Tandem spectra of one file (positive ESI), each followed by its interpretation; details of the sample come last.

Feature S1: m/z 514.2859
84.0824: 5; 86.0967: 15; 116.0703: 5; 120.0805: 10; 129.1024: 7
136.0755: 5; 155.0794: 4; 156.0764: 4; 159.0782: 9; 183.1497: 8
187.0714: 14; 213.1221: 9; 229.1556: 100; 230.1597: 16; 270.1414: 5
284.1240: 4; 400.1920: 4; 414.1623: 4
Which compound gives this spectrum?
Ion C23H40N5O8+, likely [M+H]+ of C23H39N5O8; structure open. Retention 155 s.
Peak formulas, by exact mass: 86.0967 C5H12N+ | 116.0703 C5H10NO2+ | 120.0805 C8H10N+ | 129.1024 C6H13N2O+ | 136.0755 C8H10NO+ | 156.0764 C6H10N3O2+ | 183.1497 C10H19N2O+ | 187.0714 C7H11N2O4+ | 213.1221 C10H17N2O3+ | 229.1556 C11H21N2O3+ | 284.1240 C12H18N3O5+ | 414.1623 C16H24N5O8+

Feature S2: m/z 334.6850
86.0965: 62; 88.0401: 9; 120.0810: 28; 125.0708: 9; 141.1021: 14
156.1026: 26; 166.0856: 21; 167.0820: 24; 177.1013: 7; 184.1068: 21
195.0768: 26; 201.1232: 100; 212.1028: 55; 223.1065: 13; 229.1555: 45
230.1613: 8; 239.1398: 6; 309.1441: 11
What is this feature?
Low-mass fragments fit 125.0708 C6H9N2O+, 120.0810 C8H10N+, 88.0401 C3H6NO2+, 86.0965 C5H12N+. Retention 156 s.

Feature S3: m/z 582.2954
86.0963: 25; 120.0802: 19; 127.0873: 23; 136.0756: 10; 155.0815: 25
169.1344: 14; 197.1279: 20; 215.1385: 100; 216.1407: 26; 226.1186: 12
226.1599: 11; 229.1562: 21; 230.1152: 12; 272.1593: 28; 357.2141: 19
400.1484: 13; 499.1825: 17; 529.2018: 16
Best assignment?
Low-mass fragments fit 136.0756 C8H10NO+, 127.0873 C6H11N2O+, 120.0802 C8H10N+, 86.0963 C5H12N+. Retention 160 s.

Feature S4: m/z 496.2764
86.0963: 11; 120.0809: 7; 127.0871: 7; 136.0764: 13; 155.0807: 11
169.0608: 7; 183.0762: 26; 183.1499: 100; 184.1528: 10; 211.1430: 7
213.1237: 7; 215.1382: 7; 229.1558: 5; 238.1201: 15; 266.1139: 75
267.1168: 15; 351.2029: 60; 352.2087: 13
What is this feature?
Ion C23H38N5O7+, likely [M+H]+ of C23H37N5O7; structure open. Class: Polypeptides. Retention 162 s.
Peak formulas, by exact mass: 86.0963 C5H12N+ | 120.0809 C8H10N+ | 127.0871 C6H11N2O+ | 136.0764 C8H10NO+ | 155.0807 C7H11N2O2+ | 169.0608 C7H9N2O3+ | 183.0762 C8H11N2O3+ | 211.1430 C11H19N2O2+ | 213.1237 C10H17N2O3+ | 215.1382 C10H19N2O3+ | 266.1139 C12H16N3O4+ | 351.2029 C17H27N4O4+
Ranked candidates for C23H37N5O7 [M+H]+: CCC(C)C(NC(=O)C1CCCN1C(=O)CNC(=O)C1CCC(=O)N1)C(=O)NC(C(=O)O)C(C)C (in silico) (0.15) | CC(C)CC(NC(=O)C1CCCN1C(=O)CNC(=O)C1CCC(=O)N1)C(=O)NC(C(=O)O)C(C)C (in silico) (0.04) | not listed (0.81)

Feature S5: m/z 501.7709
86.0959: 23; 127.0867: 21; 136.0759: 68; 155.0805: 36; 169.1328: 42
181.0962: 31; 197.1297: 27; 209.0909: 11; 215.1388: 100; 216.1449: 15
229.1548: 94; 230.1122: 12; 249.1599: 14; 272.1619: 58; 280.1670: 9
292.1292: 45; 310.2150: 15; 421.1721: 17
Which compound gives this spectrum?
Low-mass fragments fit 136.0759 C8H10NO+, 127.0867 C6H11N2O+, 86.0959 C5H12N+. Retention 162 s.

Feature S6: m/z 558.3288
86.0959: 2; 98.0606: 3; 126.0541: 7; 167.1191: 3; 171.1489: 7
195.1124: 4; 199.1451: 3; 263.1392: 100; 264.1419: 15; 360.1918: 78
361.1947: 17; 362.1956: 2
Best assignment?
[M+H]+ of C29H43N5O6; probably CC(C)C(N)C(=O)NC(C(=O)N1CCCC1C(=O)N1CCCC1C(=O)NC(Cc1ccccc1)C(=O)O)C(C)C or a near isomer. Class: Polypeptides. Retention 163 s.
Peak formulas, by exact mass: 126.0541 C6H8NO2+ | 171.1489 C9H19N2O+ | 195.1124 C10H15N2O2+ | 263.1392 C14H19N2O3+ | 360.1918 C19H26N3O4+
Ranked candidates for C29H43N5O6 [M+H]+: CC(C)C(N)C(=O)NC(C(=O)N1CCCC1C(=O)N1CCCC1C(=O)NC(Cc1ccccc1)C(=O)O)C(C)C (0.78) | not listed (0.22)

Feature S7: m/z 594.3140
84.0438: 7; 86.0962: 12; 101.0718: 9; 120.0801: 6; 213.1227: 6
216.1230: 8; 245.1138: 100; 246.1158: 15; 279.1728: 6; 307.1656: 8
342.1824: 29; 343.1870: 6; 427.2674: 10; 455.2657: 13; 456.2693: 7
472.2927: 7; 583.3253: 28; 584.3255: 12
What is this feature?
Low-mass fragments fit 120.0801 C8H10N+, 86.0962 C5H12N+, 84.0438 C4H6NO+. Retention 170 s.

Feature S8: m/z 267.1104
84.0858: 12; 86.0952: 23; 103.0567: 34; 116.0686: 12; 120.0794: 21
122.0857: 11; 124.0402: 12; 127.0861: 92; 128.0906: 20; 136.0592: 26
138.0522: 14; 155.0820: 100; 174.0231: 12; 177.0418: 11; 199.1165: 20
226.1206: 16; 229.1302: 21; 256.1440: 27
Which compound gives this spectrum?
Tentative composition C11H15N4O4+. This scan alone may not settle the call. Retention 170 s.

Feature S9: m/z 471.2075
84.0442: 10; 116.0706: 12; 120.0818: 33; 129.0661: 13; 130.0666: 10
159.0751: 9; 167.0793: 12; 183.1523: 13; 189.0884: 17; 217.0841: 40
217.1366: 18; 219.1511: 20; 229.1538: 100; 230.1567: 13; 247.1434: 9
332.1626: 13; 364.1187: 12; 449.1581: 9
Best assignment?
Low-mass fragments fit 116.0706 C5H10NO2+, 84.0442 C4H6NO+. Retention 172 s.

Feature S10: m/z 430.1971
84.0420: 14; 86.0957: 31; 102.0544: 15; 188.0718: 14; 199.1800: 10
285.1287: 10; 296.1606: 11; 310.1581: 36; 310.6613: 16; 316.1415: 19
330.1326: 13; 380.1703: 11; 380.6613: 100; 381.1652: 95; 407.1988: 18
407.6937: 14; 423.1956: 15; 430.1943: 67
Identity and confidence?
Low-mass fragments fit 102.0544 C4H8NO2+, 86.0957 C5H12N+. Retention 175 s.

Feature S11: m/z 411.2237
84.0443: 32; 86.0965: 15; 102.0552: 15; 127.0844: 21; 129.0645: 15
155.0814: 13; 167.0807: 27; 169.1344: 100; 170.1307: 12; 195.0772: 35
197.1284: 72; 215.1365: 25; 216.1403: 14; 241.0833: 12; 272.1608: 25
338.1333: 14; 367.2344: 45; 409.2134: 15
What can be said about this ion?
Tentative composition C19H31N4O6+. This scan alone may not settle the call. Retention 175 s.
Peak formulas, by exact mass: 84.0443 C4H6NO+ | 86.0965 C5H12N+ | 102.0552 C4H8NO2+ | 155.0814 C7H11N2O2+ | 167.0807 C8H11N2O2+ | 195.0772 C9H11N2O3+ | 197.1284 C10H17N2O2+ | 272.1608 C12H22N3O4+ | 338.1333 C15H20N3O6+ | 367.2344 C18H31N4O4+

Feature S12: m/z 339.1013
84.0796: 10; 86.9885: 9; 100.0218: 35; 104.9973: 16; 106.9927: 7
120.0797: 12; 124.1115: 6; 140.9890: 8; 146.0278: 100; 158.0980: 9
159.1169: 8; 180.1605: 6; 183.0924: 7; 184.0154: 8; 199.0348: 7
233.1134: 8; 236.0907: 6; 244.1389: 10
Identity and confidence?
Tentative composition C15H19N2O5S+. This scan alone may not settle the call. Retention 176 s.

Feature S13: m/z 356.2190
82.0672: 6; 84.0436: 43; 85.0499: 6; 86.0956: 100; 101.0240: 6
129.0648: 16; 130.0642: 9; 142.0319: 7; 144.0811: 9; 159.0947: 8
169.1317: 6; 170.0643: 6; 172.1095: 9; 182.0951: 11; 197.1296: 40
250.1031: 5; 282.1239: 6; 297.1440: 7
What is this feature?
Tentative composition C17H30N3O5+. This scan alone may not settle the call. Retention 177 s.
Peak formulas, by exact mass: 84.0436 C4H6NO+ | 86.0956 C5H12N+ | 101.0240 C4H5O3+ | 129.0648 C5H9N2O2+ | 130.0642 C9H8N+ | 144.0811 C10H10N+ | 182.0951 C13H12N+ | 297.1440 C14H21N2O5+

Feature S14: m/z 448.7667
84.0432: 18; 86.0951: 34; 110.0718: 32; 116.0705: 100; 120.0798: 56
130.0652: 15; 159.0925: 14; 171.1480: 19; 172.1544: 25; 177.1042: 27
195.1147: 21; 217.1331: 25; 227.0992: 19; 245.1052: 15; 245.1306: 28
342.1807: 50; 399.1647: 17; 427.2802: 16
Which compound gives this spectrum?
Low-mass fragments fit 172.1544 C7H18N5+, 130.0652 C9H8N+, 120.0798 C8H10N+, 116.0705 C5H10NO2+. Retention 177 s.

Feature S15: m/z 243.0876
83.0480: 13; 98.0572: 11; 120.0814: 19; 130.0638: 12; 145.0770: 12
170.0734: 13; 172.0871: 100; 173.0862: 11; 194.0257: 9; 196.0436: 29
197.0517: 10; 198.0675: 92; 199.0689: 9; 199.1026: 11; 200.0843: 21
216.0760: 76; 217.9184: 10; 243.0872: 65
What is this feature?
[M+H]+ of C12H10N4O2, probably lumichrome, Cc1cc2nc3[nH]c(=O)[nH]c(=O)c3nc2cc1C. Retention 178 s.

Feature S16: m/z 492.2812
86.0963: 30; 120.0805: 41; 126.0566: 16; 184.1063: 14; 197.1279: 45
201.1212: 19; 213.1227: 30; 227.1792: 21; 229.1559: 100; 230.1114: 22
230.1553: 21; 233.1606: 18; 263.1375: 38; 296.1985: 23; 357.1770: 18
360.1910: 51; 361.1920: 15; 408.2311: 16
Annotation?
Tentative composition C24H38N5O6+. Retention 179 s.
Peak formulas, by exact mass: 86.0963 C5H12N+ | 120.0805 C8H10N+ | 197.1279 C10H17N2O2+ | 213.1227 C10H17N2O3+ | 227.1792 C17H23+ | 229.1559 C14H19N3+• | 233.1606 C9H21N4O3+ | 263.1375 C14H19N2O3+ | 357.1770 C15H25N4O6+ | 360.1910 C19H26N3O4+

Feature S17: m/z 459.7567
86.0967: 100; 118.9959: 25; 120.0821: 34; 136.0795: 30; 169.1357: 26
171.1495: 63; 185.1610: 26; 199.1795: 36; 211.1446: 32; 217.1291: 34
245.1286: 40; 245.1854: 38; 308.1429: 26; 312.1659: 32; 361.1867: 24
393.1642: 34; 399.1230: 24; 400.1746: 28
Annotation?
Low-mass fragments fit 171.1495 C9H19N2O+, 86.0967 C5H12N+. Retention 180 s.

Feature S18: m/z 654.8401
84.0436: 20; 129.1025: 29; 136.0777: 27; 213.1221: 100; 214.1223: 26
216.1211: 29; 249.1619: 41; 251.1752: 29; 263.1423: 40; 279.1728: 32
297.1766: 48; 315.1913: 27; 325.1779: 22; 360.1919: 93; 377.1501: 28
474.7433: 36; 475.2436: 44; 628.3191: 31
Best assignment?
Low-mass fragments fit 129.1025 C6H13N2O+, 84.0436 C4H6NO+. Retention 180 s.

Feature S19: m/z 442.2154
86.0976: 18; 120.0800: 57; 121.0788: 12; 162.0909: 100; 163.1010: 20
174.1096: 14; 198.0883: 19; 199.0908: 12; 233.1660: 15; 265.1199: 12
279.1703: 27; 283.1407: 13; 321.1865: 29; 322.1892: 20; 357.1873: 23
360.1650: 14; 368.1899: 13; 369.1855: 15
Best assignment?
Low-mass fragments fit 120.0800 C8H10N+. Retention 182 s.

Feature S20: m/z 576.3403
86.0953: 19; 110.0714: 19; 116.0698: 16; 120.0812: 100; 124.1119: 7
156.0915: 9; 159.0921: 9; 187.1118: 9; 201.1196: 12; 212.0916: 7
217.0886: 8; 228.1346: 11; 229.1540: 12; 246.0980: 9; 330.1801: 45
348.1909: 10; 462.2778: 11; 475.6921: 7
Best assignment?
Tentative composition C29H46N5O7+. This scan alone may not settle the call. Retention 183 s.
Peak formulas, by exact mass: 86.0953 C5H12N+ | 110.0714 C5H8N3+ | 116.0698 C5H10NO2+ | 120.0812 C8H10N+ | 124.1119 C8H14N+ | 159.0921 C10H11N2+ | 187.1118 C13H15O+ | 228.1346 C10H18N3O3+ | 229.1540 C11H21N2O3+ | 330.1801 C18H24N3O3+ | 348.1909 C18H26N3O4+

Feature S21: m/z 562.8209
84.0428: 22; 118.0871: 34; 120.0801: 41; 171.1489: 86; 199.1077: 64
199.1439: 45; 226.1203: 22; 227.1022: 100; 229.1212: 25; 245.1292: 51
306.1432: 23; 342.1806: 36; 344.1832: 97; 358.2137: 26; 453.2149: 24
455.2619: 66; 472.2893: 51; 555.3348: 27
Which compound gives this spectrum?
Low-mass fragments fit 120.0801 C8H10N+. Retention 183 s.

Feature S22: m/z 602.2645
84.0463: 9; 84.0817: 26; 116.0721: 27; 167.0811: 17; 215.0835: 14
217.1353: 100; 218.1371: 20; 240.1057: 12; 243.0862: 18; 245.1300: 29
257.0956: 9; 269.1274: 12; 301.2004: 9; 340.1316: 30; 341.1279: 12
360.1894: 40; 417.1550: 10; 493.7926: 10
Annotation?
Ion C29H40N5O7S+, likely [M+H]+ of C29H39N5O7S; structure open. This scan alone may not settle the call. Retention 190 s.
Peak formulas, by exact mass: 167.0811 C8H11N2O2+ | 215.0835 C9H15N2O2S+ | 240.1057 C12H18NO2S+ | 340.1316 C15H22N3O4S+ | 341.1279 C14H21N4O4S+ | 417.1550 C17H27N3O7S+•
Ranked candidates for C29H39N5O7S [M+H]+: CSCCC(NC(=O)C1CCC(=O)N1)C(=O)N1CCCC1C(=O)NC(Cc1ccccc1)C(=O)N1CCCC1C(=O)O (in silico) (0.20) | not listed (0.80)

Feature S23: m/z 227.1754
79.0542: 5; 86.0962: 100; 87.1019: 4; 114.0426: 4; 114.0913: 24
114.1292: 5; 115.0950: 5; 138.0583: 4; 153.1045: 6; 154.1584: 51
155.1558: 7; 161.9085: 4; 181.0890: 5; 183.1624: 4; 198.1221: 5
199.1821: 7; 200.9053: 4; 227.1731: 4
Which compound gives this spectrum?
Ion C12H23N2O2+, likely [M+H]+ of C12H22N2O2; structure open. Class: Carboxylic acids and derivatives. This scan alone may not settle the call. Retention 191 s.
Peak formulas, by exact mass: 79.0542 C6H7+ | 86.0962 C5H12N+ | 114.0913 C6H12NO+ | 154.1584 C10H20N+ | 227.1731 C12H23N2O2+ (precursor)
Ranked candidates for C12H22N2O2 [M+H]+: Cyclo(L-leucyl-leucyl), CC(C)CC1NC(=O)C(CC(C)C)NC1=O (0.30) | Cyclo-(Leu-Ile), CCC(C)C1N=C(O)C(CC(C)C)N=C1O (0.09) | cyclo(L-isoleucyl-isoleucyl), CCC(C)C1NC(=O)C(C(C)CC)NC1=O (0.05) | not listed (0.56)

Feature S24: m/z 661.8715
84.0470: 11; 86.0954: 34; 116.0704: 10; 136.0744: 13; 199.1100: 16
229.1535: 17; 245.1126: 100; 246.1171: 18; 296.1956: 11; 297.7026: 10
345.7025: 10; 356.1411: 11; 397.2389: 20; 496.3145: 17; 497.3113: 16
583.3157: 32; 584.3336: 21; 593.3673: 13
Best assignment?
Low-mass fragments fit 116.0704 C5H10NO2+, 86.0954 C5H12N+. Retention 192 s.

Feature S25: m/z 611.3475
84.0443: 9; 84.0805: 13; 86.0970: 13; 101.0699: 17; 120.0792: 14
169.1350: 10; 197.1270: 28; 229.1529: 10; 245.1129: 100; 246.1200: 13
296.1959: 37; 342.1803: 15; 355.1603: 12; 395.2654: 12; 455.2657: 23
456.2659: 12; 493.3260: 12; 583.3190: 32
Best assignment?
Low-mass fragments fit 101.0699 C4H9N2O+, 86.0970 C5H12N+, 84.0805 C5H10N+, 84.0443 C4H6NO+. Retention 193 s.

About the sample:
Source given for the study: multiple bacteria species
Mass spectrometer: maXis
Study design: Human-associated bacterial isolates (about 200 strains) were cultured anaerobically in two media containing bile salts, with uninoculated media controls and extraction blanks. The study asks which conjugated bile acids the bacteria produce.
This injection: medium: reinforced clostridial medium with bile salts; material: bacterial culture; strain: Bacteroides sp. 4_1_36; extract: methanol; method: polar C18 reverse phase, positive ESI, maXis Q-ToF; time: 72 h anaerobic incubation
Data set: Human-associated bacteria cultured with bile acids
